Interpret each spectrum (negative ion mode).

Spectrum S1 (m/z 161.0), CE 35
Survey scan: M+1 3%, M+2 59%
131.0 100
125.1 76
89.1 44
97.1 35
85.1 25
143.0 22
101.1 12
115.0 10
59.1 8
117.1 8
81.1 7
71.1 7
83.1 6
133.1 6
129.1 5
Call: Best ion formula, uncertain: C6H3Cl2O-. Possibly formed in the source. Retention time: 0.8 min.

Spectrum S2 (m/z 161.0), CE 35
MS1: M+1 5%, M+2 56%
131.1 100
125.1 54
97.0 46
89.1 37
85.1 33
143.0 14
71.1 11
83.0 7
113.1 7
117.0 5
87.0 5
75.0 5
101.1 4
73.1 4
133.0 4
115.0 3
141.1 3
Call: Best ion formula, uncertain: C6H3Cl2O-. Possibly formed in the source. Retention time: 0.7 min.

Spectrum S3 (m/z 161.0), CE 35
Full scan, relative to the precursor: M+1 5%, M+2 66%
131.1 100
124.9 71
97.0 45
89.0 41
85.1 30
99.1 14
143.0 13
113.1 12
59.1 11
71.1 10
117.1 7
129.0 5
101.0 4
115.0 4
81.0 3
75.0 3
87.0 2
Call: Best ion formula, uncertain: C6H3Cl2O-. Possibly formed in the source. Retention time: 0.7 min.

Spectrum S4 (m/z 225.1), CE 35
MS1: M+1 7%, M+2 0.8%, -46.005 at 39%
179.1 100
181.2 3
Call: Best ion formula, uncertain: C7H13O8-. This scan alone may not settle the call. Retention time: 0.8 min.

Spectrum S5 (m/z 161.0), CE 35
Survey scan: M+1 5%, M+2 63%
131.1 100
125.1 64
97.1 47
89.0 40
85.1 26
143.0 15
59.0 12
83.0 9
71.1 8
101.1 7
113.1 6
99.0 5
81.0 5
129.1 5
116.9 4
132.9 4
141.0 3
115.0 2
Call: Best ion formula, uncertain: C6H3Cl2O-. Possibly formed in the source. Retention time: 0.8 min.

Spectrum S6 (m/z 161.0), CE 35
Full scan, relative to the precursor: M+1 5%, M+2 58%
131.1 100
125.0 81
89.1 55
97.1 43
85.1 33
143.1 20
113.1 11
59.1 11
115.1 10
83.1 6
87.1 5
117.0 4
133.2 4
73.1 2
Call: Best ion formula, uncertain: C6H3Cl2O-. Possibly formed in the source. Retention time: 0.8 min.

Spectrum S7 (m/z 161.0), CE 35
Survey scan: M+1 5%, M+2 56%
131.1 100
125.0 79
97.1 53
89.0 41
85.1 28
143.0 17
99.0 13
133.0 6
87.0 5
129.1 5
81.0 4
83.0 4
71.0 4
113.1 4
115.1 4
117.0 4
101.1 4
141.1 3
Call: Best ion formula, uncertain: C6H3Cl2O-. Possibly formed in the source. Retention time: 0.7 min.

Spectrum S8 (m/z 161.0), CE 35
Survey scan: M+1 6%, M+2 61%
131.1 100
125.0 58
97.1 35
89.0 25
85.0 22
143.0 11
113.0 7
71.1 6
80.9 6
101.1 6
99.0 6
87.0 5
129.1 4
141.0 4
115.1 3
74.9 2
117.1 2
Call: Best ion formula, uncertain: C6H3Cl2O-. Possibly formed in the source. Retention time: 0.6 min.

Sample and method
Listed for the study as a whole: Jatropha curcas, blank sample
MS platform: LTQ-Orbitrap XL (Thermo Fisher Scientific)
This injection: dev stage: stage 4; isolate: KDRI2022_SE15_JC0004; tissue: fruit; organism: Jatropha curcas
Data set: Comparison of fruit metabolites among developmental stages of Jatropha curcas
